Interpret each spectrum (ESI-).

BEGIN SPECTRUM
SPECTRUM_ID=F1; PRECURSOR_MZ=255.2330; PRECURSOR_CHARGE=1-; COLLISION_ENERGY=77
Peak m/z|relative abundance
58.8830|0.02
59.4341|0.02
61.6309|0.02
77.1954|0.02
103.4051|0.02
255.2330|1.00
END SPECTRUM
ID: The ion is C16H31O2-. A better scan would help confirm this. tR 5.7 min.

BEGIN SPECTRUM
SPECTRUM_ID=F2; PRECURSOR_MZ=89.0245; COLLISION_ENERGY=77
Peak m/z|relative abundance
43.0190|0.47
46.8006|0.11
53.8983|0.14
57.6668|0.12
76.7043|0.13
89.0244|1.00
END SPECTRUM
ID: The ion is C3H5O3-. A better scan would help confirm this. tR 5.7 min.

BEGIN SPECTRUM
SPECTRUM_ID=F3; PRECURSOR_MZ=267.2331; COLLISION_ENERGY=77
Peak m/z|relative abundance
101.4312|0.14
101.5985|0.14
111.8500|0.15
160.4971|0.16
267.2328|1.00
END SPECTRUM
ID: Ion formula probably C17H31O2-. A better scan would help confirm this. tR 5.6 min.

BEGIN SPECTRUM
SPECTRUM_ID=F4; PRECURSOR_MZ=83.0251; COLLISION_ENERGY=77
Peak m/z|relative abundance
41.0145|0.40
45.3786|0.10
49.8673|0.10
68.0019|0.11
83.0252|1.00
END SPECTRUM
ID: C3H3N2O-; most likely C3H4N2O as [M-H]-. No structure assigned. (p = 0.99). tR 5.7 min.
Peak formulas, by exact mass: 83.0252 = precursor | 68.0019 = C2N2O-•
Ranked candidates for C3H4N2O [M-H]-: N-cyanoacetamide, CC(=O)NC#N 0.39 | not listed 0.61

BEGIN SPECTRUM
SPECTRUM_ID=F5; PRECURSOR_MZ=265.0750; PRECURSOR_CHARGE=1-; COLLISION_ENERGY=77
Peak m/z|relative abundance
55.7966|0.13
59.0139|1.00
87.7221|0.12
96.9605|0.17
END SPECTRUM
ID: Ion formula probably C10H17O6S-. A better scan would help confirm this. (p = 0.89). tR 5.6 min.
Peak formulas, by exact mass: 96.9605 = HO4S- | 59.0139 = C2H3O2-

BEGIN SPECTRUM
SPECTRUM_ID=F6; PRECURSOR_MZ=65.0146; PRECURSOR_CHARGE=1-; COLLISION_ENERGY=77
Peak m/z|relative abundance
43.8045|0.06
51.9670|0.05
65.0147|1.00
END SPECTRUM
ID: The ion is C3HN2-. A better scan would help confirm this. tR 5.7 min.

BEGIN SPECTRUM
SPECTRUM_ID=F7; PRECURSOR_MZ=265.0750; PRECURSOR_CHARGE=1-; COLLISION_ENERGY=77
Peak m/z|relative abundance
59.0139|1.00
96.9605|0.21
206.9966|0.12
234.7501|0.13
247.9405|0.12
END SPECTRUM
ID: Ion formula probably C10H17O6S-. (p = 0.62). tR 5.7 min.
Peak formulas, by exact mass: 206.9966 = C6H7O6S- loss of C4H10 | 96.9605 = HO4S- | 59.0139 = C2H3O2-

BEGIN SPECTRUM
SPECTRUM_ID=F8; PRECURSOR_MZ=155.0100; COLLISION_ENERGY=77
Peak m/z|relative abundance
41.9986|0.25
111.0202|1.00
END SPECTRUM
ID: C5H3N2O4-; most likely C5H4N2O4 as [M-H]-. No structure assigned. (p = 0.99). tR 5.6 min.
Peak formulas, by exact mass: 111.0202 = C4H3N2O2- loss of CO2 | 41.9986 = CNO-
Ranked candidates for C5H4N2O4 [M-H]-: Orotic acid, O=C(O)c1cc(O)nc(O)n1 0.36 | not listed 0.64

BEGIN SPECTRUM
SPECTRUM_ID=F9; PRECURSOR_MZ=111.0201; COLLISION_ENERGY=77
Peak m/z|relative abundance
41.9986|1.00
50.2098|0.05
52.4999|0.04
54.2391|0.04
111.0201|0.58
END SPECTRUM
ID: The ion is C4H3N2O2-. A better scan would help confirm this. (p = 0.98). tR 5.6 min.
Peak formulas, by exact mass: 111.0201 = precursor | 41.9986 = CNO- loss of C3H3NO

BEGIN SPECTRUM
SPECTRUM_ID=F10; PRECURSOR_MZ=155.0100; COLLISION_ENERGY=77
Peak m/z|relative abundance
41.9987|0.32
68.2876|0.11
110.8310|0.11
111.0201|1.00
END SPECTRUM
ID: C5H3N2O4-; most likely C5H4N2O4 as [M-H]-. No structure assigned. (p = 0.99) The spectrum may be mixed. tR 5.7 min.
Peak formulas, by exact mass: 111.0201 = C4H3N2O2- loss of CO2 | 41.9987 = CNO-
Ranked candidates for C5H4N2O4 [M-H]-: Orotic acid, O=C(O)c1cc(O)nc(O)n1 0.36 | not listed 0.64

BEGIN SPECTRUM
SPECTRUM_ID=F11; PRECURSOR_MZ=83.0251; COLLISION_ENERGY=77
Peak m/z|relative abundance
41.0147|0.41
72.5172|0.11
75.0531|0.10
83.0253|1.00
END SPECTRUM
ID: The ion is C3H3N2O-. A better scan would help confirm this. (p = 0.98). tR 5.7 min.

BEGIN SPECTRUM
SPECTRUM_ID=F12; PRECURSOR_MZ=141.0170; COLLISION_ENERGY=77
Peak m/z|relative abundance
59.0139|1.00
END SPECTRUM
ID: Ion formula probably C4H6NaO4-. Another ion of the same compound would help confirm this. (p = 0.85). tR 5.7 min.
Peak formulas, by exact mass: 59.0139 = C2H3O2- loss of C2H3NaO2

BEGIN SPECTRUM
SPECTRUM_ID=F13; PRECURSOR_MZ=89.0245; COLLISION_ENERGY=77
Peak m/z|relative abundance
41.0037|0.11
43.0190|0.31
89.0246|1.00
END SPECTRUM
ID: The ion is C3H5O3-. (p = 1.00). tR 5.7 min.
Peak formulas, by exact mass: 89.0246 = precursor | 43.0190 = C2H3O- loss of CH2O2 | 41.0037 = C2HO- loss of CH4O2

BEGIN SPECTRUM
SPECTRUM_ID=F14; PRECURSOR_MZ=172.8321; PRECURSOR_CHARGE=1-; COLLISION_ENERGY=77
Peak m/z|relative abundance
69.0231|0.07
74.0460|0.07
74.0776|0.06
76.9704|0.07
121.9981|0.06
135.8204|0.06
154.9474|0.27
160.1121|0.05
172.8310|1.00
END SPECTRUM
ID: Likely inorganic or metal-containing ion. (p = 0.80). tR 5.7 min.

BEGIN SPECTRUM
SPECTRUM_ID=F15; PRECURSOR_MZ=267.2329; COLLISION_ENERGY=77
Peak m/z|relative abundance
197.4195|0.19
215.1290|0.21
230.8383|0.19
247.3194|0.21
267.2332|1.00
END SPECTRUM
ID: Ion formula probably C17H31O2-. A better scan would help confirm this. tR 5.7 min.

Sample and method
Sample origin: Escherichia coli
Mass spectrometer: Thermo Orbitrap Exploris 240
Strain: clinical isolate
Dose: 4x MIC
Material: bacterial cell pellet
Time: 0 h
Study: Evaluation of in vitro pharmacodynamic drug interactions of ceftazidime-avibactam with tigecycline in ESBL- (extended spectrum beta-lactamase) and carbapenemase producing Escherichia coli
